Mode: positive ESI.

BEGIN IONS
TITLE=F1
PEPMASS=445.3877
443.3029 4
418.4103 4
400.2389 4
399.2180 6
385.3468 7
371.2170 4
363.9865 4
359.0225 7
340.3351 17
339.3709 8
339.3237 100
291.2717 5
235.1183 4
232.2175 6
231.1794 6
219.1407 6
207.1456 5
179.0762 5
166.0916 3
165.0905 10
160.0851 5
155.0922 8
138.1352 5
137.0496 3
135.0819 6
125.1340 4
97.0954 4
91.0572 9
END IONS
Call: Tentative composition C26H53O5+. A better scan would help confirm this. tR 8.7 min.

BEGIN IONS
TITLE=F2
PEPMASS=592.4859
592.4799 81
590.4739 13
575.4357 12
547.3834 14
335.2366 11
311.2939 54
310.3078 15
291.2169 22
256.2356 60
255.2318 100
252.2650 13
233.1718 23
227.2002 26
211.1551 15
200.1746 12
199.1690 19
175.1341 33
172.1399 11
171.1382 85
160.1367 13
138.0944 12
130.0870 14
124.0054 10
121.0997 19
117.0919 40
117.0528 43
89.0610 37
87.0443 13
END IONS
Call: By mass alone: 171.1382 C10H19O2+, 87.0443 C4H7O2+. tR 8.7 min.

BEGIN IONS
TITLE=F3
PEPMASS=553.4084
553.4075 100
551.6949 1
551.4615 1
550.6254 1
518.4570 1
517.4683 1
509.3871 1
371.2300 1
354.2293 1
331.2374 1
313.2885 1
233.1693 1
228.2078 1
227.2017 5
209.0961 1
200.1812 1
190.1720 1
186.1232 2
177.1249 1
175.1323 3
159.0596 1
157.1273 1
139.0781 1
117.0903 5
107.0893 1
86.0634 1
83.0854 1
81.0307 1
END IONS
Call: Tentative composition C30H58NaO7+. A better scan would help confirm this. tR 8.7 min.

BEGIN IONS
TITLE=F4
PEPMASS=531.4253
528.3522 2
496.4536 4
347.2132 3
313.2973 3
312.2980 4
311.2941 3
310.2321 3
271.0647 2
268.0786 3
256.2308 2
255.2294 6
228.2009 16
227.2005 89 C14H27O2+
205.1911 2
201.1783 2
200.1703 13
199.1698 100 C12H23O2+
199.1360 3
178.8434 3
171.1390 11 C10H19O2+
157.1243 2
146.1107 2
119.0507 3
118.0943 4
117.0874 5
115.0754 3
108.0848 2
99.0772 3
END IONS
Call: Composition C30H59O7+; not identified further. A better scan would help confirm this. tR 8.7 min.
Ranked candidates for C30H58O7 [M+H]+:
CCCCCCCCC(=O)OCC(C)OCC(C)OCC(C)OCC(C)OC(=O)CCCCCCCC (7%)
CC(C)CCCCCC(=O)OCC(C)OCC(C)OCC(C)OCC(C)OC(=O)CCCCCC(C)C (4%)
none of these (89%)

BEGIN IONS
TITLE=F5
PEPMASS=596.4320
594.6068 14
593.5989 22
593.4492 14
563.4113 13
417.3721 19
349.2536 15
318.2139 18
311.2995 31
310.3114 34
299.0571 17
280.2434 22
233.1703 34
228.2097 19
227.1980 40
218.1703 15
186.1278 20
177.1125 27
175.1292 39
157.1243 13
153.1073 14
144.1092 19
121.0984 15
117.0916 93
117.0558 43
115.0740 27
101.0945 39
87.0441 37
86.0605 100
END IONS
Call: Tentative composition C37H58NO5+. tR 8.7 min.

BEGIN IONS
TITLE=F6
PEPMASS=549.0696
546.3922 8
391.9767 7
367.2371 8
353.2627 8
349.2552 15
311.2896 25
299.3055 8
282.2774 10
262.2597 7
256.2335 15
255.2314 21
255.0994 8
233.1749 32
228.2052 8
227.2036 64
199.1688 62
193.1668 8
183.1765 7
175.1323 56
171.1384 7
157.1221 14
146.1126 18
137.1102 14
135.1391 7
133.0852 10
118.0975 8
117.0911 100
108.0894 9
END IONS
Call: By mass alone: 171.1384 C10H19O2+, 157.1221 C9H17O2+, 118.0975 C4H12N3O+, 117.0911 C6H13O2+. tR 8.7 min.

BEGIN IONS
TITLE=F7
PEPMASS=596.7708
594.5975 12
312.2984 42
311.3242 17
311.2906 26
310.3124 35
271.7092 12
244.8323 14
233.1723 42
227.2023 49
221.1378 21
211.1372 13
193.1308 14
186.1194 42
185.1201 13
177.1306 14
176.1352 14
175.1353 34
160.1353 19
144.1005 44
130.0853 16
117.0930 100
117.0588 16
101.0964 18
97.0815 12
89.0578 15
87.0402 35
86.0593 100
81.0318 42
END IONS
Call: By mass alone: 101.0964 C6H13O+. tR 8.7 min.

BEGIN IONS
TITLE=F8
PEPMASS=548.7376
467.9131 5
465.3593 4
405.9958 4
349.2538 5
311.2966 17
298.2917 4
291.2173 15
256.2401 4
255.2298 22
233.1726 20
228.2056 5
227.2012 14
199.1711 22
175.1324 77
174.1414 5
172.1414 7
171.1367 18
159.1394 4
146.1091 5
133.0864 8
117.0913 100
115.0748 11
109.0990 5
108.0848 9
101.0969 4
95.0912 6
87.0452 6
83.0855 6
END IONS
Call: By mass alone: 133.0864 C6H13O3+, 117.0913 C6H13O2+, 83.0855 C6H11+. tR 8.7 min.

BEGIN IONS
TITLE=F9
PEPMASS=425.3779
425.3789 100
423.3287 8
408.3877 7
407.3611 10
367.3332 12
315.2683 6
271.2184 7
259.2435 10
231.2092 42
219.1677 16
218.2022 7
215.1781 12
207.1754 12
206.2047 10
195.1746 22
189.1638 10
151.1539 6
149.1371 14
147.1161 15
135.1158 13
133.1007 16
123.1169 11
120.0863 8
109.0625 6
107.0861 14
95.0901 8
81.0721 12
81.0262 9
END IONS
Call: Tentative composition C30H49O+. tR 8.8 min.

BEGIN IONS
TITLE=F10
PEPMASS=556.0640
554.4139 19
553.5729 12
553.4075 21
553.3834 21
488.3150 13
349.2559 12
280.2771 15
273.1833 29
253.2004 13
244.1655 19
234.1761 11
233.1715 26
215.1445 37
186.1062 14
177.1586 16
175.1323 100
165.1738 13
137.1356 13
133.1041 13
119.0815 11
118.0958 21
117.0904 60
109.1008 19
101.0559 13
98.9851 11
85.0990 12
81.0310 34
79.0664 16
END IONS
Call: By mass alone: 119.0815 C4H11N2O2+, 109.1008 C8H13+. tR 8.8 min.

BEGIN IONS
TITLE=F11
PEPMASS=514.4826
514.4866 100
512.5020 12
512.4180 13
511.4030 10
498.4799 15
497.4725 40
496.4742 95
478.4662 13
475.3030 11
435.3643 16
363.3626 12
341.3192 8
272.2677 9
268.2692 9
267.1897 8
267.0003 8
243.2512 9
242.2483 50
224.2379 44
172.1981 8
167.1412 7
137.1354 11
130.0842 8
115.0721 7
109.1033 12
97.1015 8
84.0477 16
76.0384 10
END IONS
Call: Candidate ion formulas, none certain: C31H64NO4+, score 0.81. Top candidate: [M+H]+ of C31H63NO4. If C31H64NO4+: fragments: 496.4742 C31H62NO3+, 242.2483 C15H32NO+, 224.2379 C15H30N+, 97.1015 C7H13+, 76.0384 C2H6NO2+. tR 8.8 min.

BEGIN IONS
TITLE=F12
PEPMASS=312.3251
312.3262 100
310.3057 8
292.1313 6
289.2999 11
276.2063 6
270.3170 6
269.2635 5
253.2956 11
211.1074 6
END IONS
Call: Tentative composition C20H42NO+. A better scan would help confirm this. tR 8.8 min.

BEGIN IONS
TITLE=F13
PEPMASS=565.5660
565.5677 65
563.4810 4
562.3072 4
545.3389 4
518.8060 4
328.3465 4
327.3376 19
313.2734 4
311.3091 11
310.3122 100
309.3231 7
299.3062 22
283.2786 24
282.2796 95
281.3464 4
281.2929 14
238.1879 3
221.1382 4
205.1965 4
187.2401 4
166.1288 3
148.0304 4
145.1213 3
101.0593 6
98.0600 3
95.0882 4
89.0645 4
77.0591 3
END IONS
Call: Composition C36H73N2O2+; not identified further. tR 8.8 min.

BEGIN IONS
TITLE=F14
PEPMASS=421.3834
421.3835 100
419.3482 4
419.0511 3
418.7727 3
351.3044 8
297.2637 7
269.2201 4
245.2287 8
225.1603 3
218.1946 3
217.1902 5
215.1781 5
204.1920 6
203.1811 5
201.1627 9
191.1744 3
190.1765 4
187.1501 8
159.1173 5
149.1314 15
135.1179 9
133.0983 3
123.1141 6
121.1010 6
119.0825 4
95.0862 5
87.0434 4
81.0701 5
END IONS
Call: Tentative composition C31H49+. A better scan would help confirm this. tR 8.9 min.

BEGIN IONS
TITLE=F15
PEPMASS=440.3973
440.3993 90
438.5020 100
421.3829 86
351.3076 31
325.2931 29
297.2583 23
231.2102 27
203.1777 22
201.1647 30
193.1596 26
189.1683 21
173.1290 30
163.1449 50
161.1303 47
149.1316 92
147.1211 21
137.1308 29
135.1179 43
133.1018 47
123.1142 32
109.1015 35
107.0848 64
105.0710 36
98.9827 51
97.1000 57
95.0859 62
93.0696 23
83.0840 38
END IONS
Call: By mass alone: 173.1290 C8H17N2O2+, 133.1018 C10H13+, 109.1015 C8H13+, 95.0859 C7H11+, 93.0696 C7H9+. tR 8.9 min.

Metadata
Species: Homo sapiens
Acquired on: maXis impact HD
This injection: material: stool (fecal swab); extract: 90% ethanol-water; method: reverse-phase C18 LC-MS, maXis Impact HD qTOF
Study: American Gut Phase 1 - Metabolomics
Keywords: human, stool, fecal, metabolome
Repository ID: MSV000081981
